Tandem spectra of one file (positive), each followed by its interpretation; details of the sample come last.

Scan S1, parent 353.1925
186.1128 100 C9H16NO3+ (C5H13NO5 lost)
204.1236 67 C9H18NO4+ (C5H11NO4 lost)
72.0807 25 C4H10N+
144.1020 23 C7H14NO2+
168.1023 18 C9H14NO2+ (C5H15NO6 lost)
84.0807 18 C5H10N+
110.0713 10
353.1938 6 C14H29N2O8+ precursor
202.1080 6 C9H16NO4+ (C5H13NO4 lost)
84.9596 6
Which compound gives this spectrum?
Ion C14H29N2O8+, likely [M+H]+ of C14H28N2O8; structure open. Eluted at 41 s.

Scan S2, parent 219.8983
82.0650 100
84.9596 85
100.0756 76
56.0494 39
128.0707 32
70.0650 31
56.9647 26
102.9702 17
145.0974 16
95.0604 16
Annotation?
Likely inorganic or metal-containing ion. A better scan would help confirm this. Eluted at 42 s.

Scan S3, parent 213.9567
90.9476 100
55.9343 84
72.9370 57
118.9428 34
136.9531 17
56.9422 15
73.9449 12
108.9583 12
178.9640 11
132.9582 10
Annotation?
Likely inorganic or metal-containing ion. Eluted at 34 s.

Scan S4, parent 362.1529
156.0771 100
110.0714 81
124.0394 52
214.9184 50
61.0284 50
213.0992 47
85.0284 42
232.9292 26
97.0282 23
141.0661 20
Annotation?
Fragments with one fitting formula: 156.0771 C6H10N3O2+, 141.0661 C6H9N2O2+, 124.0394 C6H6NO2+, 110.0714 C5H8N3+, 97.0282 C5H5O2+, 85.0284 C4H5O2+, 61.0284 C2H5O2+. Possible markers: 110.0714 (histidine immonium). Formula: undetermined. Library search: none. Eluted at 41 s.

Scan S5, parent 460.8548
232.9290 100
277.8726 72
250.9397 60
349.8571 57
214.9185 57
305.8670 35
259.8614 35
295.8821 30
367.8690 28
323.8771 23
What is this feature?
Likely inorganic or metal-containing ion. Eluted at 42 s.

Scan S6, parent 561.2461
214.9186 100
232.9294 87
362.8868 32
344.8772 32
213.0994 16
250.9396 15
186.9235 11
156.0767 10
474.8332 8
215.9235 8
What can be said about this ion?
Fragments with one fitting formula: 156.0767 C6H10N3O2+. Formula: undetermined. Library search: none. Eluted at 41 s.

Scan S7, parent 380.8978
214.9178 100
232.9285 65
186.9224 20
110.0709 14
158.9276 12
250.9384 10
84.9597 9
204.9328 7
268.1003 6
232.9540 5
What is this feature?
Likely inorganic or metal-containing ion. Eluted at 42 s.

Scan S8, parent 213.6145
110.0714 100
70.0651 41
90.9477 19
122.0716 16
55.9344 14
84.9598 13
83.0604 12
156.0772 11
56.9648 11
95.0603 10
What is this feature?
Formula: undetermined. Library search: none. Eluted at 40 s.

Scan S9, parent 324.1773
163.1078 100 C6H15N2O3+ (C6H11NO4 lost)
162.0762 26 C6H12NO4+ (C6H14N2O3 lost)
144.0655 16 C6H10NO3+ (C6H16N2O4 lost)
84.0442 13 C4H6NO+
145.0971 11 C6H13N2O2+ (C6H13NO5 lost)
115.0388 8 C5H7O3+
102.0548 7 C4H8NO2+
68.0493 6 C4H6N+
85.0281 5 C4H5O2+
205.1181 4 C8H17N2O4+ (C4H9NO3 lost)
Identity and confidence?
Ion C12H26N3O7+, likely [M+H]+ of C12H25N3O7; structure open. Eluted at 37 s.
Candidates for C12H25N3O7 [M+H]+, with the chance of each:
  4-O-(6-Amino-6-deoxy-glucopyranosyl)-2-deoxy-streptamine, NCC1OC(OC2C(N)CC(N)C(O)C2O)C(O)C(O)C1O 27%
  Paromamine, NC1CC(N)C(OC2OC(CO)C(O)C(O)C2N)C(O)C1O 21%
  Tobramycin, fragment AB or degraded, NC1CC(N)C(OC2OC(CO)C(O)C(N)C2O)C(O)C1O 10%
  not listed 42%

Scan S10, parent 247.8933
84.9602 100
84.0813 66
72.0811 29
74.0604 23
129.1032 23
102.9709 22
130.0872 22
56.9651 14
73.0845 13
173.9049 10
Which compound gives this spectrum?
Formula: undetermined. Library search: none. Eluted at 42 s.

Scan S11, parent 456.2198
276.1094 100
163.1081 60 C6H15N2O3+
277.1404 43 C11H21N2O6+ (C6H13NO5 lost)
294.1201 42 C14H18N2O5+•
258.0987 39
259.1298 38 C11H19N2O5+ (C6H15NO6 lost)
240.0875 29 C11H14NO5+
241.1196 27
162.0765 27 C6H12NO4+
234.0979 27 C9H16NO6+
What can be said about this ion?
Ion C17H34N3O11+, likely [M+H]+ of C17H33N3O11; structure open. Eluted at 37 s.

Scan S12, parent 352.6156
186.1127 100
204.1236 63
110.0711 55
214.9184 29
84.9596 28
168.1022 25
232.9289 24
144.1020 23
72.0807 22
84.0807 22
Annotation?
Fragments with one fitting formula: 144.1020 C7H14NO2+, 110.0711 C5H8N3+, 84.0807 C5H10N+, 72.0807 C4H10N+. Possible markers: 110.0711 (histidine immonium), 84.0807 (lysine or pipecolate immonium). Formula: undetermined. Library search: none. Eluted at 42 s.

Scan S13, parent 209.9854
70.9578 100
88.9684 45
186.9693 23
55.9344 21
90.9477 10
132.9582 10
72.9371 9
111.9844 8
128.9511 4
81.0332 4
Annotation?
Likely inorganic or metal-containing ion. Eluted at 38 s.

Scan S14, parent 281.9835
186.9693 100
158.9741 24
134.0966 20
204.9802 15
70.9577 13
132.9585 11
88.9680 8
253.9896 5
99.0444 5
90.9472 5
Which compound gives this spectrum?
Likely inorganic or metal-containing ion. Eluted at 34 s.

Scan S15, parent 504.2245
213.0990 100 C8H13N4O3+
156.0769 59 C6H10N3O2+
214.9185 29
110.0713 28 C5H8N3+
232.9294 27
504.2244 20 C19H34N7O7S+ precursor
228.1346 19 C10H18N3O3+
292.1336 16
195.0884 14 C8H11N4O2+
274.1238 14
Annotation?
Ion C19H34N7O7S+, likely [M+H]+ of C19H33N7O7S; structure open. Eluted at 41 s.

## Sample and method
Organism: Burkholderia
Mass spectrometer: Orbitrap ID-X
Sample: extract: butanol; medium: 2S4G; method: Orbitrap ID-X LC-MS/MS
Study: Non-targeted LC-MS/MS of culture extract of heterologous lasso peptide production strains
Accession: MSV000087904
